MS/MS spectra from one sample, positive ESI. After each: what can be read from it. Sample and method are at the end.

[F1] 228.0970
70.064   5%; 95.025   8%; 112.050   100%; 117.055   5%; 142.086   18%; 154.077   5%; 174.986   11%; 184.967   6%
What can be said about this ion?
C9H14N3O4+; most likely C9H13N3O4 as [M+H]+. No structure assigned. (p = 0.83). Retention time: 31 s.
Peak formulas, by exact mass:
70.064 = C4H8N+
95.025 = C4H3N2O+
112.050 = C4H6N3O+
117.055 = C5H9O3+
142.086 = C7H12NO2+ loss of C2H2N2O2
Structure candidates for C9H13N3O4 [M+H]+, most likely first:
Deoxycytidine, N=c1ccn(C2CC(O)C(CO)O2)c(O)n1 21%
none of these 79%

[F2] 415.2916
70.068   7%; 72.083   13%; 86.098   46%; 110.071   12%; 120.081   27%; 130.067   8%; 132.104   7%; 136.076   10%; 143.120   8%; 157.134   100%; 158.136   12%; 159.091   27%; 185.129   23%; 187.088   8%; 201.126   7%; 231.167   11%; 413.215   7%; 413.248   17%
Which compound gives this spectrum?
Small ions: 159.091 C10H11N2+, 157.134 C8H17N2O+, 120.081 C8H10N+, 110.071 C5H8N3+. Commonly read as 159.091 (tryptophan immonium), 120.081 (phenylalanine immonium), though other structures fit. Retention time: 230 s.

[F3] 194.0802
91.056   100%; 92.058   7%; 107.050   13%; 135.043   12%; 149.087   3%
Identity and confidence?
Ion formula probably C10H12NO3+. This scan alone may not settle the call. Retention time: 196 s.

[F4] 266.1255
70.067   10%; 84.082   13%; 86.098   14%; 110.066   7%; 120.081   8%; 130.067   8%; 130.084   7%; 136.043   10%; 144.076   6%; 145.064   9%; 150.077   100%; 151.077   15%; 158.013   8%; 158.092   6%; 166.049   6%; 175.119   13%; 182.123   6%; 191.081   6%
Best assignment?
Small ions: 158.092 C6H12N3O2+, 144.076 C5H10N3O2+, 120.081 C8H10N+. Retention time: 160 s.

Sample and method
Sample origin: Mus musculus
Acquired on: maXis
Preparation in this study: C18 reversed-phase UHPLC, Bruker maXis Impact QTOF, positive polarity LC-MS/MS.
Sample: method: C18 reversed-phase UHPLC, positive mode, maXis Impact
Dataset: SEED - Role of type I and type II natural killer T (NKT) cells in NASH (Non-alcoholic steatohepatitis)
